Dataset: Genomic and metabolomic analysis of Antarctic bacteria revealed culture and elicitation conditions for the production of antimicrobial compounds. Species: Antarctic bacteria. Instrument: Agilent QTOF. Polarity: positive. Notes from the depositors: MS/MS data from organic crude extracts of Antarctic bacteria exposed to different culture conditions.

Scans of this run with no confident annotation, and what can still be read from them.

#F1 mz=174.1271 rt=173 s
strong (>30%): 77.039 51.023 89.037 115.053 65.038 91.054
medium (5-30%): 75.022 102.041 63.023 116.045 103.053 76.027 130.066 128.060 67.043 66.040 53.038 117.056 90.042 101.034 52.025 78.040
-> Tentatively 2,2,4-Trimethyl-1,2-dihydroquinoline, CC1=CC(C)(C)Nc2ccccc21 (C12H15N, [M+H]+).
Ranked candidates for C12H15N [M+H]+: 2,2,4-Trimethyl-1,2-dihydroquinoline, CC1=CC(C)(C)Nc2ccccc21: 56%; other: 44%
Peak assignments: 51.023 C4H3+ (C8H13N lost); 53.038 C4H5+ (C8H11N lost); 63.023 C5H3+ (C7H13N lost); 65.038 C5H5+ (C7H11N lost); 77.039 C6H5+ (C6H11N lost); 89.037 C7H5+ (C5H11N lost); 91.054 C7H7+ (C5H9N lost); 103.053 C8H7+ (C4H9N lost); 115.053 C9H7+ (C3H9N lost); 130.066 C9H8N+ (C3H8 lost)

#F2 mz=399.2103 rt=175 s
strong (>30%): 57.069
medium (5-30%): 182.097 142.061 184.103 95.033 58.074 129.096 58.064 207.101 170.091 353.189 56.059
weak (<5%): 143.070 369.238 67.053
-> Low-mass fragments fit 95.033 C3H3N4+, 58.064 C3H8N+, 57.069 C4H9+.

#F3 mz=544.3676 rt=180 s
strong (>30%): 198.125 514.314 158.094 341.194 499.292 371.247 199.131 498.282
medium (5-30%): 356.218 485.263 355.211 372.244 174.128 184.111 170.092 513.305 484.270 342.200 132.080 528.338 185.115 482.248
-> Tentative composition C38H46N3+. This scan alone may not settle the call. Much of the strong signal is not assigned to this ion.

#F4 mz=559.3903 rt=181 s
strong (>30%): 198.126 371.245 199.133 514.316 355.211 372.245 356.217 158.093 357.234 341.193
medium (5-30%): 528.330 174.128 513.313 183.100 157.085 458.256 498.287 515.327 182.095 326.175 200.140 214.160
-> Low-mass fragments fit 174.128 C12H16N+.

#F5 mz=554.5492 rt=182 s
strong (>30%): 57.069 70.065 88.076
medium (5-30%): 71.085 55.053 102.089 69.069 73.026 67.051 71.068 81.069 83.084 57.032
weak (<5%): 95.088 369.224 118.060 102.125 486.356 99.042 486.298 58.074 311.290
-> Tentative composition C35H72NO3+.
Peak assignments: 55.053 C4H7+; 57.032 C3H5O+; 57.069 C4H9+; 69.069 C5H9+; 71.085 C5H11+; 81.069 C6H9+; 83.084 C6H11+

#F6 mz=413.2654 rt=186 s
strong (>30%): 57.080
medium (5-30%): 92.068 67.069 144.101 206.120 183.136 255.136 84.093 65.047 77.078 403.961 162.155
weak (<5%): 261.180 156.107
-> Tentative composition C24H38NaO4+. This scan alone may not settle the call. Much of the strong signal is not assigned to this ion.

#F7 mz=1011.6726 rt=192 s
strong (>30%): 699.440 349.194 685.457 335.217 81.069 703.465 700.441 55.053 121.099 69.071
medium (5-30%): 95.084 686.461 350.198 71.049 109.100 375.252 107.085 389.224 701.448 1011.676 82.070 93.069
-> Tentative composition C57H96NaO13+.
Peak assignments: 55.053 C4H7+; 71.049 C4H7O+; 81.069 C6H9+; 107.085 C8H11+; 335.217 C18H32NaO4+; 1011.676 C57H96NaO13+ precursor

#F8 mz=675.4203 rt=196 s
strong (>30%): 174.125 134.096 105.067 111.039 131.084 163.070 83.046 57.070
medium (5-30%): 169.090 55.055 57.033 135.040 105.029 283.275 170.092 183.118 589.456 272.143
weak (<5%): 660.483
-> Low-mass fragments fit 134.096 C9H12N+, 57.070 C4H9+, 57.033 C3H5O+, 55.055 C4H7+.

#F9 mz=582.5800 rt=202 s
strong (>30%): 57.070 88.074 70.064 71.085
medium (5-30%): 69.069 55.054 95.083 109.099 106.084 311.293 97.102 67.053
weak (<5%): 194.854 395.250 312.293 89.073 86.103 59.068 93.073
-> Formula candidates: C37H76NO3+ (score 0.81, explains 71%). Top candidate: [M+H]+ of C37H75NO3. Assuming C37H76NO3+: fragments: 311.293 C20H39O2+, 109.099 C8H13+, 97.102 C7H13+, 88.074 C4H10NO+, 71.085 C5H11+, 70.064 C4H8N+, 69.069 C5H9+, 67.053 C5H7+, 57.070 C4H9+, 55.054 C4H7+.

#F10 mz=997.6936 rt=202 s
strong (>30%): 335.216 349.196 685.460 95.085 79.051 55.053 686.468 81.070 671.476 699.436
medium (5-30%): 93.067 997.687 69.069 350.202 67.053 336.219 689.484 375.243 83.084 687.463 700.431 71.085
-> Tentative composition C57H98NaO12+. This scan alone may not settle the call.
Peak assignments: 55.053 C4H7+; 67.053 C5H7+; 69.069 C5H9+; 71.085 C5H11+; 81.070 C6H9+; 83.084 C6H11+; 95.085 C7H11+; 335.216 C18H32NaO4+; 671.476 C37H67O10+; 997.687 C57H98NaO12+ precursor
